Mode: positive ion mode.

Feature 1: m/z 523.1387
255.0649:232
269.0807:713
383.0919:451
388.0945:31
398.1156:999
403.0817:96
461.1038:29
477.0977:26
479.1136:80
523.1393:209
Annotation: Best ion formula, uncertain: C31H23O8+. Another ion of the same compound would help confirm this. Observed at 634 s.

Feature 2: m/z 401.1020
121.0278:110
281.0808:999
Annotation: Best ion formula, uncertain: C24H17O6+. Observed at 644 s.
Structure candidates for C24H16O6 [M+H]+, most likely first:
- (7-acetyl-4-oxo-2-phenylchromen-3-yl) 2-hydroxybenzoate, CC(=O)c1ccc2c(=O)c(OC(=O)c3ccccc3O)c(-c3ccccc3)oc2c1: 25%
- other: 75%
Fragment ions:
- 121.0278 C7H5O2+
- 281.0808 C17H13O4+

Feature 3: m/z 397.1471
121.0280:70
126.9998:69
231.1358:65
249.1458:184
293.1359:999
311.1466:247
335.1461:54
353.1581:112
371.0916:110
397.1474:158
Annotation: Composition C17H26NaO9+; not identified further. May be an in-source fragment. Observed at 617 s.

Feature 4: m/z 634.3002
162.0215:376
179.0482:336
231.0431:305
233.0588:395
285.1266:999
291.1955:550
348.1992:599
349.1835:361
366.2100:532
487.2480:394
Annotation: Best ion formula, uncertain: C28H48N3O11S+. Observed at 637 s.
Fragment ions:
- 162.0215 C5H8NO3S+
- 366.2100 C16H32NO8+
- 487.2480 C26H37N3O4S+•

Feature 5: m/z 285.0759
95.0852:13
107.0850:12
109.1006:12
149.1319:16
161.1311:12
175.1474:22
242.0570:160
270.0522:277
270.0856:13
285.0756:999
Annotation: [M+H]+ of C16H12O5; a weak lead is Acacetin, COc1ccc(-c2cc(=O)c3c(O)cc(O)cc3o2)cc1 or something close to it. Observed at 621 s.
Structure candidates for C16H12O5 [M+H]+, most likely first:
- Acacetin, COc1ccc(-c2cc(=O)c3c(O)cc(O)cc3o2)cc1: 20%
- Genkwanin, COc1cc(O)c2c(=O)cc(-c3ccc(O)cc3)oc2c1: 8%
- other: 72%
Fragment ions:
- 242.0570 C14H10O4+•
- 270.0522 C15H10O5+•
- 285.0756 precursor

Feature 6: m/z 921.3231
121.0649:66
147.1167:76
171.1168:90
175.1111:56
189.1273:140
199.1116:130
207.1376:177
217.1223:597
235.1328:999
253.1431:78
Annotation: Best ion formula, uncertain: C40H57O24+. Another ion of the same compound would help confirm this. Observed at 633 s.
Fragment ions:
- 121.0649 C8H9O+
- 147.1167 C11H15+
- 171.1168 C13H15+
- 175.1111 C12H15O+
- 189.1273 C13H17O+
- 199.1116 C14H15O+
- 207.1376 C13H19O2+
- 217.1223 C14H17O2+
- 235.1328 C14H19O3+
- 253.1431 C14H21O4+

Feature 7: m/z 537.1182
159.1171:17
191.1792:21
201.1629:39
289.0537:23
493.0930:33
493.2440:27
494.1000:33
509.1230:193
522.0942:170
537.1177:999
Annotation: Likely formula C31H20O9 ([M+H]+, ion C31H21O9+). Observed at 642 s.

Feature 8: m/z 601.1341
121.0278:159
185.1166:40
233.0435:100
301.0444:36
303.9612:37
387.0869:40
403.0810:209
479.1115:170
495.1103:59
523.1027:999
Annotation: Best ion formula, uncertain: C32H25O12+. Observed at 621 s.

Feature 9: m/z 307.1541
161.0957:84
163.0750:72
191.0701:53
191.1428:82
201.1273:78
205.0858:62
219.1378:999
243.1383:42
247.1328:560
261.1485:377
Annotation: Likely formula C17H22O5 ([M+H]+, ion C17H23O5+). Observed at 640 s.
Fragment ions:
- 161.0957 C11H13O+
- 163.0750 C10H11O2+
- 191.0701 C11H11O3+
- 191.1428 C13H19O+
- 201.1273 C14H17O+
- 205.0858 C12H13O3+
- 219.1378 C14H19O2+
- 247.1328 C15H19O3+
- 261.1485 C16H21O3+

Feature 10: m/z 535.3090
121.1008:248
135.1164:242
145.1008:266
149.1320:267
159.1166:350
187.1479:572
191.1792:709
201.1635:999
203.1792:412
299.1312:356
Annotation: By mass alone: 159.1166 C12H15+, 149.1320 C11H17+, 145.1008 C11H13+, 135.1164 C10H15+, 121.1008 C9H13+. Observed at 640 s.

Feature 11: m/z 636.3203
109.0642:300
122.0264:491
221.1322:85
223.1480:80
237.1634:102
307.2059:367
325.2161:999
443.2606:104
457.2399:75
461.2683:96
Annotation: Likely formula C33H49NO9S ([M+H]+, ion C33H50NO9S+). Observed at 630 s.

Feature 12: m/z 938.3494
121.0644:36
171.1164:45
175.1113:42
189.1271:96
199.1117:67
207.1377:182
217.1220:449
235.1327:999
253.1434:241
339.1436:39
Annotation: Best ion formula, uncertain: C40H60NO24+. Another ion of the same compound would help confirm this. Observed at 633 s.
Fragment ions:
- 171.1164 C13H15+
- 175.1113 C12H15O+
- 189.1271 C13H17O+
- 199.1117 C14H15O+
- 207.1377 C13H19O2+
- 217.1220 C14H17O2+
- 235.1327 C14H19O3+
- 253.1434 C14H21O4+

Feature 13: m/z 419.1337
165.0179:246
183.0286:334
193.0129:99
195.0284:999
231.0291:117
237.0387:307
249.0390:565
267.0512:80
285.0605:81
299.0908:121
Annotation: Likely formula C21H22O9 ([M+H]+, ion C21H23O9+). Observed at 644 s.
Fragment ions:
- 165.0179 C8H5O4+
- 183.0286 C8H7O5+
- 193.0129 C9H5O5+
- 195.0284 C9H7O5+
- 237.0387 C11H9O6+
- 249.0390 C12H9O6+
- 285.0605 C12H13O8+
- 299.0908 C17H15O5+

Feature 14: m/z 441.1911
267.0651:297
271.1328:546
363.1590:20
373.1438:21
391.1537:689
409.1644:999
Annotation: Likely formula C25H28O7 ([M+H]+, ion C25H29O7+). Observed at 643 s.
Fragment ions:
- 267.0651 C16H11O4+
- 271.1328 C17H19O3+
- 391.1537 C24H23O5+

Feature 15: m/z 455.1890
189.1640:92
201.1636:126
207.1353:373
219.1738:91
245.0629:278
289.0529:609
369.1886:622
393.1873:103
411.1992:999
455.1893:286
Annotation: Likely formula C20H32O10 ([M+Na]+, ion C20H32NaO10+). A better scan would help confirm this. Observed at 638 s.
Fragment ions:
- 189.1640 C14H21+
- 201.1636 C15H21+
- 207.1353 C11H20NaO2+
- 219.1738 C15H23O+
- 245.0629 C8H14NaO7+
- 289.0529 C9H14NaO9+
- 369.1886 C19H29O7+
- 393.1873 C19H30NaO7+
- 455.1893 precursor

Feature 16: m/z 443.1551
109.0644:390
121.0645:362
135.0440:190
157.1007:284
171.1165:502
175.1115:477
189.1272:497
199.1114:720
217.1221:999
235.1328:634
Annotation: By mass alone: 171.1165 C13H15+, 157.1007 C12H13+, 121.0645 C8H9O+, 109.0644 C7H9O+. Observed at 632 s.

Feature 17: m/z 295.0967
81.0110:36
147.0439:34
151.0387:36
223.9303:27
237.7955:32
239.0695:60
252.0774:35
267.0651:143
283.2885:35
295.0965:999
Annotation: Best ion formula, uncertain: C18H15O4+. Observed at 617 s.
Structure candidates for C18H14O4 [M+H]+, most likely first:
- 7-ethoxycarbonylanthracene-2-carboxylic acid, CCOC(=O)c1ccc2cc3ccc(C(=O)O)cc3cc2c1: 11%
- 1-hydroxy-3-methoxy-2-prop-2-enylanthracene-9,10-dione, C=CCc1c(OC)cc2c(c1O)C(=O)c1ccccc1C2=O: 4%
- other: 85%
Fragment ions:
- 147.0439 C9H7O2+
- 151.0387 C8H7O3+
- 239.0695 C15H11O3+
- 252.0774 C16H12O3+•
- 267.0651 C16H11O4+
- 295.0965 precursor

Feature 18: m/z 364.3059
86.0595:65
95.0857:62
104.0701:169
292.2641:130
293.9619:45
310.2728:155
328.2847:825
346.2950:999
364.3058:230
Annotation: Likely formula C19H41NO5 ([M+H]+, ion C19H42NO5+). Observed at 624 s.

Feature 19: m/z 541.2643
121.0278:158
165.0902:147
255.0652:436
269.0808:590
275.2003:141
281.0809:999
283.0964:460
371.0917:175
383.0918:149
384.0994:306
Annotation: Composition C27H41O11+; not identified further. A better scan would help confirm this. Observed at 626 s.
Fragment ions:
- 121.0278 C7H5O2+
- 165.0902 C10H13O2+
- 255.0652 C15H11O4+
- 269.0808 C16H13O4+
- 275.2003 C18H27O2+
- 283.0964 C17H15O4+

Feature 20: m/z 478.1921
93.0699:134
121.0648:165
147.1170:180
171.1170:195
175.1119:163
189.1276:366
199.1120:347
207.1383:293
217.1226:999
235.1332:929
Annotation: Best ion formula, uncertain: C20H32NO12+. Observed at 631 s.

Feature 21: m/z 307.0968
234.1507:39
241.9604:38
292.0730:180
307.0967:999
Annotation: Best ion formula, uncertain: C19H15O4+. A better scan would help confirm this. Observed at 634 s.
Fragment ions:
- 292.0730 C18H12O4+•
- 307.0967 precursor

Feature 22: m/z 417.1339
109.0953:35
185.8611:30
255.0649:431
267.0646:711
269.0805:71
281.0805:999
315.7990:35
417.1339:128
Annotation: Tentative formulas, best first: C25H21O6+, score 0.47. Observed at 631 s.

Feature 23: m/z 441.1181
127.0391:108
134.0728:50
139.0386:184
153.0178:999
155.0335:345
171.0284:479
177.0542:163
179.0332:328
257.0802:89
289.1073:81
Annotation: Likely formula C23H20O9 ([M+H]+, ion C23H21O9+). Observed at 628 s.
Fragment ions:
- 127.0391 C6H7O3+
- 139.0386 C7H7O3+
- 153.0178 C7H5O4+
- 155.0335 C7H7O4+
- 171.0284 C7H7O5+
- 177.0542 C10H9O3+
- 179.0332 C9H7O4+
- 257.0802 C15H13O4+

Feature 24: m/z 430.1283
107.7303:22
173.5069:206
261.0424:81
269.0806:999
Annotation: Best ion formula, uncertain: C25H20NO6+. Class: Coumarins and derivatives. Observed at 618 s.
Fragment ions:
- 269.0806 C16H13O4+

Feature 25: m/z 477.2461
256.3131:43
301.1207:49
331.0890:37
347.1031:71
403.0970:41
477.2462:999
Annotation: Best ion formula, uncertain: C24H38NaO8+. Another ion of the same compound would help confirm this. Observed at 626 s.

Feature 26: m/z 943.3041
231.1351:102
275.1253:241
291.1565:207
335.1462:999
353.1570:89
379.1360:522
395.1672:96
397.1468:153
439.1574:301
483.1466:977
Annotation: Best ion formula, uncertain: C40H56NaO24+. Observed at 633 s.
Fragment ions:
- 231.1351 C13H20NaO2+
- 275.1253 C14H20NaO4+
- 291.1565 C15H24NaO4+
- 335.1462 C16H24NaO6+
- 379.1360 C17H24NaO8+
- 395.1672 C18H28NaO8+
- 397.1468 C19H25O9+
- 439.1574 C21H27O10+

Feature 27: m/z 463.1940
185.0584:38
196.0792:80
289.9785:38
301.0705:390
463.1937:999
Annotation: Best ion formula, uncertain: C22H32NaO9+. Another ion of the same compound would help confirm this. Observed at 620 s.

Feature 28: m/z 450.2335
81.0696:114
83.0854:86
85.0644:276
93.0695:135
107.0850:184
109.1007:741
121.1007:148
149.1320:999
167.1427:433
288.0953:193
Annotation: Likely formula C20H32O10 ([M+NH4]+, ion C20H36NO10+). A better scan would help confirm this. Observed at 639 s.
Fragment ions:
- 81.0696 C6H9+
- 83.0854 C6H11+
- 85.0644 C5H9O+
- 93.0695 C7H9+
- 107.0850 C8H11+
- 109.1007 C8H13+
- 121.1007 C9H13+
- 149.1320 C11H17+
- 167.1427 C11H19O+

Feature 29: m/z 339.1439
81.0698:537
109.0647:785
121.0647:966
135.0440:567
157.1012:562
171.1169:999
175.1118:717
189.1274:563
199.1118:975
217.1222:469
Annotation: Likely formula C17H22O7 ([M+H]+, ion C17H23O7+). Observed at 632 s.
Fragment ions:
- 81.0698 C6H9+
- 109.0647 C7H9O+
- 121.0647 C8H9O+
- 135.0440 C8H7O2+
- 157.1012 C12H13+
- 171.1169 C13H15+
- 175.1118 C12H15O+
- 189.1274 C13H17O+
- 199.1118 C14H15O+
- 217.1222 C14H17O2+

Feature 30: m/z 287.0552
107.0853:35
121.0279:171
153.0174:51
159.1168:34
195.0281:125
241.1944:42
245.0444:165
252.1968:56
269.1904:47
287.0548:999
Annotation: Composition C15H11O6+; not identified further. Observed at 625 s.

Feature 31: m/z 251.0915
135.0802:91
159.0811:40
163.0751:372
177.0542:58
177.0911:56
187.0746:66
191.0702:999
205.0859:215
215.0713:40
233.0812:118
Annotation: Likely formula C13H14O5 ([M+H]+, ion C13H15O5+). Observed at 640 s.
Fragment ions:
- 135.0802 C9H11O+
- 163.0751 C10H11O2+
- 177.0542 C10H9O3+
- 177.0911 C11H13O2+
- 187.0746 C12H11O2+
- 191.0702 C11H11O3+
- 205.0859 C12H13O3+

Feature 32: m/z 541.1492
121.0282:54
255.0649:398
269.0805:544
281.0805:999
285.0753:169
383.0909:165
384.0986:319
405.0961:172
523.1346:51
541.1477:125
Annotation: Best ion formula, uncertain: C31H25O9+. A better scan would help confirm this. Observed at 644 s.
Fragment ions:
- 121.0282 C7H5O2+
- 255.0649 C15H11O4+
- 269.0805 C16H13O4+
- 281.0805 C17H13O4+
- 285.0753 C16H13O5+
- 383.0909 C24H15O5+
- 384.0986 C24H16O5+•
- 405.0961 C23H17O7+
- 541.1477 precursor

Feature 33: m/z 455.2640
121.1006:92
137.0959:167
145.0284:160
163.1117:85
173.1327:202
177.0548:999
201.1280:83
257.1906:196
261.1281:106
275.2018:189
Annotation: Best ion formula, uncertain: C24H39O8+. Observed at 626 s.
Fragment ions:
- 121.1006 C9H13+
- 137.0959 C9H13O+
- 145.0284 C9H5O2+
- 163.1117 C11H15O+
- 173.1327 C13H17+
- 177.0548 C10H9O3+

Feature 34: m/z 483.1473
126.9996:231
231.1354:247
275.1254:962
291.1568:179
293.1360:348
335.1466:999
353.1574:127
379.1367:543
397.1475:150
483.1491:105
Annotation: Likely formula C20H28O12 ([M+Na]+, ion C20H28NaO12+). Observed at 631 s.
Fragment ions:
- 126.9996 C3H4NaO4+
- 231.1354 C13H20NaO2+
- 275.1254 C14H20NaO4+
- 353.1574 C18H25O7+
- 379.1367 C19H23O8+
- 397.1475 C19H25O9+
- 483.1491 precursor

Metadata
Species: Sorghum bicolor
Acquired on: Orbitrap Fusion
Preparation in this study: Roots ground under dry ice, methanol-chloroform-water extraction, polar phase concentrated 5x; Acquity HSS T3 UPLC, water/acetonitrile with formic acid, Orbitrap Fusion, positive ESI, data-dependent HCD MS2.
Sample: material: root; method: HSS T3 reversed-phase LC, positive ESI, Orbitrap Fusion; strain: accession PI56
Project: Sorghum Root Metabolomics
